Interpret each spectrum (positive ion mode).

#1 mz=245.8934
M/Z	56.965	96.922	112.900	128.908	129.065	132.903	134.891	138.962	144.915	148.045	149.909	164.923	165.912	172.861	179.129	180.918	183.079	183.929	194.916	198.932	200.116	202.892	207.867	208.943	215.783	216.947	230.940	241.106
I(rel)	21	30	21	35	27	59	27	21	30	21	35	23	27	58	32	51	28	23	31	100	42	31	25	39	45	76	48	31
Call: Reads as inorganic or metal-containing ion. A better scan would help confirm this. Eluted at 0.3 min. CE 15.

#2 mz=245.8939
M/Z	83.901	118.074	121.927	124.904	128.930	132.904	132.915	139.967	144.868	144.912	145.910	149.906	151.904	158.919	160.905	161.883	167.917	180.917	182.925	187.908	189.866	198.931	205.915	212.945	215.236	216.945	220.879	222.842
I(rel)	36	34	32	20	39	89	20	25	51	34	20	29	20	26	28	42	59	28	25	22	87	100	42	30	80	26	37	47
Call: Reads as inorganic or metal-containing ion. A better scan would help confirm this. Eluted at 0.6 min. CE 15.

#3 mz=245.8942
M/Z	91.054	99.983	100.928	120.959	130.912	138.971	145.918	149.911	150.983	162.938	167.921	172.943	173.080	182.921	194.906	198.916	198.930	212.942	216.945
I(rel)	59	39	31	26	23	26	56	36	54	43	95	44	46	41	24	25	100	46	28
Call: Reads as inorganic or metal-containing ion. A better scan would help confirm this. The spectrum may be mixed. Eluted at 0.7 min. CE 15.

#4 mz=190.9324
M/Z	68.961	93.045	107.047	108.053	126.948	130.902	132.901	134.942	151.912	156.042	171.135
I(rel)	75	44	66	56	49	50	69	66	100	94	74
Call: Reads as inorganic or metal-containing ion. A better scan would help confirm this. Eluted at 0.8 min. CE 15.

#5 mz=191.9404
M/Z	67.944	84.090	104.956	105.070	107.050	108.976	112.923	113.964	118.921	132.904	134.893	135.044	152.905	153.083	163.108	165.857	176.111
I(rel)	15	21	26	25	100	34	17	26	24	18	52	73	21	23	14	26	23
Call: No confident match or formula. Eluted at 0.9 min. CE 15.

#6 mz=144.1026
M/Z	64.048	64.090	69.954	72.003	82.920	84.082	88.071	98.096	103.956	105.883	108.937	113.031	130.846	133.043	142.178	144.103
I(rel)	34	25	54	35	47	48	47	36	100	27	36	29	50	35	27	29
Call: Best ion formula, uncertain: C7H14NO2+. A better scan would help confirm this. Some main peaks are unassigned, so the spectrum may be mixed. Eluted at 1.0 min. CE 15.

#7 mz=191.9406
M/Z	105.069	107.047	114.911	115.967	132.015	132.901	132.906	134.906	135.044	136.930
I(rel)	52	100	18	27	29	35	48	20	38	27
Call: Reads as inorganic or metal-containing ion. A better scan would help confirm this. Eluted at 1.2 min. CE 15.

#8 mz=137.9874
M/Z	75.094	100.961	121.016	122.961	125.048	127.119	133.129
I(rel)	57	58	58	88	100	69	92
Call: Reads as inorganic or metal-containing ion. A better scan would help confirm this. Eluted at 1.3 min. CE 15.

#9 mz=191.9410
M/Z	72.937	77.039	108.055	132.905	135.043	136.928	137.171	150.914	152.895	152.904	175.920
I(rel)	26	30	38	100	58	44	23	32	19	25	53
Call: Reads as inorganic or metal-containing ion. A better scan would help confirm this. Eluted at 1.3 min. CE 15.

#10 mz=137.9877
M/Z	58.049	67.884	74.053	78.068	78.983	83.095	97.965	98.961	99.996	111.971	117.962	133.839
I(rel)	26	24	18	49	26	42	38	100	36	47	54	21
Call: Reads as inorganic or metal-containing ion. A better scan would help confirm this. Eluted at 1.5 min. CE 15.

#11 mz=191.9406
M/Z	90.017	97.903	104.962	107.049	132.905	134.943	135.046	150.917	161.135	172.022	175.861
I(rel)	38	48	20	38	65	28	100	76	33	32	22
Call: Reads as inorganic or metal-containing ion. A better scan would help confirm this. Eluted at 1.5 min. CE 15.

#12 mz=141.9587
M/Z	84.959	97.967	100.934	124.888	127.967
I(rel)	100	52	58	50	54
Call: Reads as inorganic or metal-containing ion. A better scan would help confirm this. Eluted at 1.7 min. CE 15.

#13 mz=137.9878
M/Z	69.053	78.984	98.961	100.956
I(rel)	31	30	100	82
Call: Reads as inorganic or metal-containing ion. A better scan would help confirm this. Eluted at 1.8 min. CE 15.

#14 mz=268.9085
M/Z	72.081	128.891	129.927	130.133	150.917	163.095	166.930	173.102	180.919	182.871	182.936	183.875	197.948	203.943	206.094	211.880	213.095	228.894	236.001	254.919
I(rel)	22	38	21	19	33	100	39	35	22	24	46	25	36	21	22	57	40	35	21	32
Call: No annotation. Eluted at 1.9 min. CE 15.

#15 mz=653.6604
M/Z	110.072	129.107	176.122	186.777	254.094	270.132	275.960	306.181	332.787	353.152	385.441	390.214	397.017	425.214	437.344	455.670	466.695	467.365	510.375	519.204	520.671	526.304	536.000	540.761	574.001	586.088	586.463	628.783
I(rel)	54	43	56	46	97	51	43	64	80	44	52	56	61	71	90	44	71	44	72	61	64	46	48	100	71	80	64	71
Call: Reads as multiply charged ion. Another ion of the same compound would help confirm this. The spectrum may be mixed. Eluted at 2.9 min. CE 15.

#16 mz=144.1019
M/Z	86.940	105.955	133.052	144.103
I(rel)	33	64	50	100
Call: Best ion formula, uncertain: C7H14NO2+. Some main peaks are unassigned, so the spectrum may be mixed. The spectrum may be mixed. Eluted at 3.1 min. CE 15.

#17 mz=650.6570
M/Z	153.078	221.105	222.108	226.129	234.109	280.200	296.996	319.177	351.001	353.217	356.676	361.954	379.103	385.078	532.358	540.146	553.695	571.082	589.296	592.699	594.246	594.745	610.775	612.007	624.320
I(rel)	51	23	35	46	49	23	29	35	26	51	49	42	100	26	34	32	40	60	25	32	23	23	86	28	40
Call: Reads as multiply charged ion. Another ion of the same compound would help confirm this. The spectrum may be mixed. Eluted at 3.5 min. CE 15.

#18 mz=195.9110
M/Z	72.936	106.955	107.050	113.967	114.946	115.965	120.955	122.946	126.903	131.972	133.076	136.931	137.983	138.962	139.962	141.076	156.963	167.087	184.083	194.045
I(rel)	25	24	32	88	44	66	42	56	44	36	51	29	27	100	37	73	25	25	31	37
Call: Reads as inorganic or metal-containing ion. A better scan would help confirm this. Eluted at 4.1 min. CE 15.

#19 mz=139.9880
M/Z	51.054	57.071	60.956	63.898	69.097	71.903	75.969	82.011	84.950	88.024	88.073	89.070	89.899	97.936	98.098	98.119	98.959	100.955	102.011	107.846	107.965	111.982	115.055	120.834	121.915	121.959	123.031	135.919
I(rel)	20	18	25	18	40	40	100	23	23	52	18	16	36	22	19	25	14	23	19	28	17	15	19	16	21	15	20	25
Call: No confident match or formula. Eluted at 4.1 min. CE 15.

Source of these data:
MS platform: Waters SYNAPT G2-S
